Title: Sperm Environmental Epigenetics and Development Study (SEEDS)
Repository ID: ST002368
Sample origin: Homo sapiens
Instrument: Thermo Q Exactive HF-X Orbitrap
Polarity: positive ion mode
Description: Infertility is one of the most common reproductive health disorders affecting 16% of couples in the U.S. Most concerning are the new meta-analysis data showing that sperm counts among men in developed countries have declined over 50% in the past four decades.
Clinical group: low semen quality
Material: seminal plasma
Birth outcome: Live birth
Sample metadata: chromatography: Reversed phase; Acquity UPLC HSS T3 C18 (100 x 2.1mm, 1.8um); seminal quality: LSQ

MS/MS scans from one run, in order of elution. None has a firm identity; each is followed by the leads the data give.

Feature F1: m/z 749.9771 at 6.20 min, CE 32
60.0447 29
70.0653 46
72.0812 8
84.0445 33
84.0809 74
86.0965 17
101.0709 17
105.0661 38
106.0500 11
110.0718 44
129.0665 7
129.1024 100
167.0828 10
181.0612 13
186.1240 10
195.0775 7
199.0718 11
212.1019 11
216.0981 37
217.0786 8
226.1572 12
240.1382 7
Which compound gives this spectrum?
Small ions: 129.1024 C6H13N2O+, 129.0665 C5H9N2O2+, 110.0718 C5H8N3+, 106.0500 C3H8NO3+, 105.0661 C3H9N2O2+, 101.0709 C4H9N2O+, 86.0965 C5H12N+, 84.0809 C5H10N+, 84.0445 C4H6NO+, 72.0812 C4H10N+, 70.0653 C4H8N+, 60.0447 C2H6NO+. The spectrum may be mixed.

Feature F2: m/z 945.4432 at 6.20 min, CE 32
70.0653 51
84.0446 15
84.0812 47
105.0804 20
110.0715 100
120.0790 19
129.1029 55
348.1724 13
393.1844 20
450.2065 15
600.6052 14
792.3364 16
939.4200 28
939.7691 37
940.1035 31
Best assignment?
Small ions: 129.1029 C6H13N2O+, 110.0715 C5H8N3+, 84.0812 C5H10N+, 84.0446 C4H6NO+, 70.0653 C4H8N+.

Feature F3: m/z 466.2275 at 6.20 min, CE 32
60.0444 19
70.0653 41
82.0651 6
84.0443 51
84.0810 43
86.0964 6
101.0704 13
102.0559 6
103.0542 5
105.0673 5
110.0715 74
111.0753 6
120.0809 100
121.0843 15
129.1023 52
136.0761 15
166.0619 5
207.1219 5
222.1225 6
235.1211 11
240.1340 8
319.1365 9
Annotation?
Small ions: 136.0761 C8H10NO+, 129.1023 C6H13N2O+, 120.0809 C8H10N+, 110.0715 C5H8N3+, 103.0542 C8H7+, 86.0964 C5H12N+, 84.0810 C5H10N+, 84.0443 C4H6NO+, 82.0651 C5H8N+, 70.0653 C4H8N+, 60.0444 C2H6NO+. The spectrum may be mixed.

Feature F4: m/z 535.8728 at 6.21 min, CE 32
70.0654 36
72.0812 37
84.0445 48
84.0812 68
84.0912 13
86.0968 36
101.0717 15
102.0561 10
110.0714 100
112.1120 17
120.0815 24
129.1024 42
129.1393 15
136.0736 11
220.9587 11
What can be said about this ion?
Small ions: 129.1393 C7H17N2+, 129.1024 C6H13N2O+, 112.1120 C7H14N+, 110.0714 C5H8N3+, 86.0968 C5H12N+, 84.0812 C5H10N+, 84.0445 C4H6NO+, 72.0812 C4H10N+, 70.0654 C4H8N+.

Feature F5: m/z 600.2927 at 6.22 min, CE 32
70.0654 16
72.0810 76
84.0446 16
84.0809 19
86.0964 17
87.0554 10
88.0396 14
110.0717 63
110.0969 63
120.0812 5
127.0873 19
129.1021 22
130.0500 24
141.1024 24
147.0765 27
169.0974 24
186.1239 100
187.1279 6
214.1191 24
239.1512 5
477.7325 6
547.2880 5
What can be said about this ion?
Small ions: 169.0974 C8H13N2O2+, 147.0765 C5H11N2O3+, 141.1024 C7H13N2O+, 130.0500 C5H8NO3+, 129.1021 C6H13N2O+, 120.0812 C8H10N+, 110.0969 C7H12N+, 110.0717 C5H8N3+, 88.0396 C3H6NO2+, 87.0554 C3H7N2O+, 86.0964 C5H12N+, 84.0809 C5H10N+, 84.0446 C4H6NO+, 72.0810 C4H10N+, 70.0654 C4H8N+. The spectrum may be mixed.

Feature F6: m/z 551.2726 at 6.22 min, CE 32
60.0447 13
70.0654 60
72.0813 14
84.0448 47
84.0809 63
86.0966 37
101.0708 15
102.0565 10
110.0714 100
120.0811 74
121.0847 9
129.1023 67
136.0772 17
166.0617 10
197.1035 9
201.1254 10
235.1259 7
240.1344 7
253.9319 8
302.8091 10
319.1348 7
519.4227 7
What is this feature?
Small ions: 129.1023 C6H13N2O+, 120.0811 C8H10N+, 110.0714 C5H8N3+, 101.0708 C4H9N2O+, 86.0966 C5H12N+, 84.0809 C5H10N+, 84.0448 C4H6NO+, 72.0813 C4H10N+, 70.0654 C4H8N+, 60.0447 C2H6NO+. The spectrum may be mixed.

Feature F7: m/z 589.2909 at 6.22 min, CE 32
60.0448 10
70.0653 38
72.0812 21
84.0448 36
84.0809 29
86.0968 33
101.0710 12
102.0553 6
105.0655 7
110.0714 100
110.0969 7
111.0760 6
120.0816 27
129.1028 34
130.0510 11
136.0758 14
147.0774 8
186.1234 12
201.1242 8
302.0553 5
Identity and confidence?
Small ions: 136.0758 C8H10NO+, 129.1028 C6H13N2O+, 110.0969 C7H12N+, 110.0714 C5H8N3+, 105.0655 C3H9N2O2+, 102.0553 C4H8NO2+, 101.0710 C4H9N2O+, 86.0968 C5H12N+, 84.0809 C5H10N+, 84.0448 C4H6NO+, 72.0812 C4H10N+, 70.0653 C4H8N+, 60.0448 C2H6NO+. The spectrum may be mixed.

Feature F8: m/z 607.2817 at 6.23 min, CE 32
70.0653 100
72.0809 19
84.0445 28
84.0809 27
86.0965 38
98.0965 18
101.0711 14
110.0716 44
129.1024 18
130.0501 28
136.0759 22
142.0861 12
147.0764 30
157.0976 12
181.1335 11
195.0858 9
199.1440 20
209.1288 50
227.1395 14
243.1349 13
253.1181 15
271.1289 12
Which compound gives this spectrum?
Candidate ion formulas, none certain: C25H43N4O13+ (100% of fragment height). The first would be C25H42N4O13 as [M+H]+. If C25H43N4O13+: fragments: 271.1289 C12H19N2O5+, 253.1181 C12H17N2O4+, 243.1349 C11H19N2O4+, 227.1395 C11H19N2O3+, 209.1288 C11H17N2O2+, 199.1440 C10H19N2O2+, 195.0858 C7H15O6+, 181.1335 C10H17N2O+, 157.0976 C7H13N2O2+, 147.0764 C5H11N2O3+, 142.0861 C7H12NO2+, 136.0759 C8H10NO+, 130.0501 C5H8NO3+, 129.1024 C6H13N2O+, 110.0716 C5H8N3+, 101.0711 C4H9N2O+, 98.0965 C6H12N+, 86.0965 C5H12N+, 84.0809 C5H10N+, 84.0445 C4H6NO+, 72.0809 C4H10N+, 70.0653 C4H8N+. The spectrum may be mixed.

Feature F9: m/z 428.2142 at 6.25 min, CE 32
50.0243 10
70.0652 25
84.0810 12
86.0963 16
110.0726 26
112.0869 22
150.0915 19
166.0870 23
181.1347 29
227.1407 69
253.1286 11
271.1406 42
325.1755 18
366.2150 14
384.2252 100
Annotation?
Mass differences fit CO2 to 384.2252. Small ions: 166.0870 C9H12NO2+, 150.0915 C9H12NO+, 112.0869 C5H10N3+, 86.0963 C5H12N+, 84.0810 C5H10N+, 70.0652 C4H8N+.

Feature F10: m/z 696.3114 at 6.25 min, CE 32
60.0447 6 C2H6NO+
70.0652 71 C4H8N+
72.0809 9 C4H10N+
83.0608 11 C4H7N2+
84.0448 31 C4H6NO+
84.0807 52 C5H10N+
86.0967 28 C5H12N+
93.0446 6 C5H5N2+
101.0706 14 C4H9N2O+
110.0716 100 C5H8N3+
111.0739 8
120.0811 25 C8H10N+
129.1028 75 C6H13N2O+
130.1068 7
136.0753 26 C8H10NO+
139.0849 9
156.0776 7 C6H10N3O2+
157.0990 6
207.1235 11
235.1176 12 C10H19O6+
240.1315 7
540.5158 6
What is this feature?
Ion C32H42N9O9+, likely [M+H]+ of C32H41N9O9; structure open. Likely class: Polypeptides. This scan alone may not settle the call.
Candidates for C32H41N9O9 [M+H]+, with the chance of each: NC(=O)CCC(NC(=O)CNC(=O)C(Cc1cnc[nH]1)NC(=O)C1CCCN1C(=O)C(Cc1ccccc1)NC(=O)C1CCC(=O)N1)C(=O)O (in silico), p=0.19; something else, p=0.81

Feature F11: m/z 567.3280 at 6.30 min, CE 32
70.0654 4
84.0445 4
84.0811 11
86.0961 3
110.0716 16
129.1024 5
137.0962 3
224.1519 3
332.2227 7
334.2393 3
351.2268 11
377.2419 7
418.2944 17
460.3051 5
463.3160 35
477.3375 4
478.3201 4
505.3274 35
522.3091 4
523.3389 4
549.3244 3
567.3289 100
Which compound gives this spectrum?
Mass differences fit CO2 to 523.3389. Small ions: 137.0962 C9H13O+, 129.1024 C6H13N2O+, 110.0716 C5H8N3+, 86.0961 C5H12N+, 84.0811 C5H10N+, 84.0445 C4H6NO+, 70.0654 C4H8N+.

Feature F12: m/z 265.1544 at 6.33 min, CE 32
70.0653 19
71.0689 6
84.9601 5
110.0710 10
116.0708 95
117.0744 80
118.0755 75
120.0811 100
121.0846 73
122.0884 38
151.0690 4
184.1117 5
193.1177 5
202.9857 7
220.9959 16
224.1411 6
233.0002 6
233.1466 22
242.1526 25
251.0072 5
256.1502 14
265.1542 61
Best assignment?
Small ions: 120.0811 C8H10N+, 116.0708 C5H10NO2+, 70.0653 C4H8N+. The spectrum may be mixed.

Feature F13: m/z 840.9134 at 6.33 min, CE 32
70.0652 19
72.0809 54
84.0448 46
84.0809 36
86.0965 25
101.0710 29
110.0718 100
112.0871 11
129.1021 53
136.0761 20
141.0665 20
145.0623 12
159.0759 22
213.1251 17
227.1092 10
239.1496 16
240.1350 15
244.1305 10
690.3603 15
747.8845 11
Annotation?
Small ions: 141.0665 C6H9N2O2+, 136.0761 C8H10NO+, 129.1021 C6H13N2O+, 112.0871 C5H10N3+, 110.0718 C5H8N3+, 101.0710 C4H9N2O+, 86.0965 C5H12N+, 84.0809 C5H10N+, 84.0448 C4H6NO+, 72.0809 C4H10N+, 70.0652 C4H8N+.

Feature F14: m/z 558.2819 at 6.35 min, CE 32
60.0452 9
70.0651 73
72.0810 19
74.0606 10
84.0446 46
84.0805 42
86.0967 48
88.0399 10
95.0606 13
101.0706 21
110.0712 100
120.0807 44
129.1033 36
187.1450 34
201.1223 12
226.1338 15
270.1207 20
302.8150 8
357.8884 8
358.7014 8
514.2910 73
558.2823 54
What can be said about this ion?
Small ions: 120.0807 C8H10N+, 110.0712 C5H8N3+, 101.0706 C4H9N2O+, 95.0606 C5H7N2+, 88.0399 C3H6NO2+, 86.0967 C5H12N+, 84.0805 C5H10N+, 84.0446 C4H6NO+, 74.0606 C3H8NO+, 72.0810 C4H10N+, 70.0651 C4H8N+.

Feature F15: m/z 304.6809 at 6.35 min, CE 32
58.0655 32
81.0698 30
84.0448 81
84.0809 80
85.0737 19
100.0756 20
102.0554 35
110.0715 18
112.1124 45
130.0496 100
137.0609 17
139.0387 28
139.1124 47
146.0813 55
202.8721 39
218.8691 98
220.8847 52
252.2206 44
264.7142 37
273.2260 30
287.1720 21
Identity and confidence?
Small ions: 102.0554 C4H8NO2+, 100.0756 C5H10NO+, 84.0809 C5H10N+, 84.0448 C4H6NO+, 81.0698 C6H9+, 58.0655 C3H8N+. The spectrum may be mixed.

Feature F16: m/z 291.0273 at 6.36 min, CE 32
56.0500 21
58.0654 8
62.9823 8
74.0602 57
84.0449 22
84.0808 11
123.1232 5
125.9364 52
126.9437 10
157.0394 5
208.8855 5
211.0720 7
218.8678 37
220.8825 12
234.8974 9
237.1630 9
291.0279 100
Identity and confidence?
Small ions: 157.0394 C9H5N2O+, 84.0808 C5H10N+, 84.0449 C4H6NO+, 74.0602 C3H8NO+, 58.0654 C3H8N+, 56.0500 C3H6N+. The spectrum may be mixed.

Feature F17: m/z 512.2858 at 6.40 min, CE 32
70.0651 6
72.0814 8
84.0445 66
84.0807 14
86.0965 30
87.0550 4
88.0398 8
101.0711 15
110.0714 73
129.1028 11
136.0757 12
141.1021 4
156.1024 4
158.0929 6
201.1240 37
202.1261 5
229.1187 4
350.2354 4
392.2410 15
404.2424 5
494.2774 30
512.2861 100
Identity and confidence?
Candidate ion formulas, none certain: C27H38N5O5+ (93% of fragment height). Small ions: 158.0929 C6H12N3O2+, 156.1024 C8H14NO2+, 141.1021 C7H13N2O+, 136.0757 C8H10NO+, 129.1028 C6H13N2O+, 110.0714 C5H8N3+, 101.0711 C4H9N2O+, 88.0398 C3H6NO2+, 87.0550 C3H7N2O+, 86.0965 C5H12N+, 84.0807 C5H10N+, 84.0445 C4H6NO+, 70.0651 C4H8N+. The spectrum may be mixed.

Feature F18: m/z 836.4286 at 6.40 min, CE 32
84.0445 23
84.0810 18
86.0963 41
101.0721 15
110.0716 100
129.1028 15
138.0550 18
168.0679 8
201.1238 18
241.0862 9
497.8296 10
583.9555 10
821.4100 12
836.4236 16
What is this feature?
Small ions: 138.0550 C7H8NO2+, 129.1028 C6H13N2O+, 110.0716 C5H8N3+, 86.0963 C5H12N+, 84.0810 C5H10N+, 84.0445 C4H6NO+. The spectrum may be mixed.

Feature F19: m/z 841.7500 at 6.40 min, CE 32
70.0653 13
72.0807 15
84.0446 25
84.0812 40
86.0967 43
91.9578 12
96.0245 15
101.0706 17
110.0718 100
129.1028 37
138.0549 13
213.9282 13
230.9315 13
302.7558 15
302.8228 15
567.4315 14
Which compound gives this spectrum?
Small ions: 138.0549 C7H8NO2+, 129.1028 C6H13N2O+, 110.0718 C5H8N3+, 101.0706 C4H9N2O+, 86.0967 C5H12N+, 84.0812 C5H10N+, 84.0446 C4H6NO+, 72.0807 C4H10N+, 70.0653 C4H8N+. The spectrum may be mixed.

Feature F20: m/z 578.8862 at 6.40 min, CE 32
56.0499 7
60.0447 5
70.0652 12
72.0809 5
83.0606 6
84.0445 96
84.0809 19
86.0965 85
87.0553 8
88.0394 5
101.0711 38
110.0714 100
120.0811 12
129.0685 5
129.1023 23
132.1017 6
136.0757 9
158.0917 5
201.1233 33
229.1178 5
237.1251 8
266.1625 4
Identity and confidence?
Small ions: 136.0757 C8H10NO+, 132.1017 C6H14NO2+, 129.1023 C6H13N2O+, 120.0811 C8H10N+, 110.0714 C5H8N3+, 101.0711 C4H9N2O+, 88.0394 C3H6NO2+, 87.0553 C3H7N2O+, 86.0965 C5H12N+, 84.0809 C5H10N+, 84.0445 C4H6NO+, 83.0606 C4H7N2+, 72.0809 C4H10N+, 70.0652 C4H8N+, 60.0447 C2H6NO+, 56.0499 C3H6N+. The spectrum may be mixed.

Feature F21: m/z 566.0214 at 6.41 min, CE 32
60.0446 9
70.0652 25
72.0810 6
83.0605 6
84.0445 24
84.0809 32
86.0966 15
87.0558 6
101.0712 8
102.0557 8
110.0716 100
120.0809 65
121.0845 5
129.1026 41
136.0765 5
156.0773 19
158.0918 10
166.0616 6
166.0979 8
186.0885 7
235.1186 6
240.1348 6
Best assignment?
Small ions: 166.0979 C8H12N3O+, 156.0773 C6H10N3O2+, 129.1026 C6H13N2O+, 120.0809 C8H10N+, 110.0716 C5H8N3+, 101.0712 C4H9N2O+, 87.0558 C3H7N2O+, 86.0966 C5H12N+, 84.0809 C5H10N+, 84.0445 C4H6NO+, 83.0605 C4H7N2+, 72.0810 C4H10N+, 70.0652 C4H8N+, 60.0446 C2H6NO+. The spectrum may be mixed.

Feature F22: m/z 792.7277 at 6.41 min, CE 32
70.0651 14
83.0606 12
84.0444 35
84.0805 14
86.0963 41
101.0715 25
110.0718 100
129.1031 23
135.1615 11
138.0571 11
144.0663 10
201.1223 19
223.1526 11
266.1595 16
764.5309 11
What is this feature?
Small ions: 110.0718 C5H8N3+, 101.0715 C4H9N2O+, 86.0963 C5H12N+, 84.0805 C5H10N+, 84.0444 C4H6NO+, 83.0606 C4H7N2+, 70.0651 C4H8N+. The spectrum may be mixed.
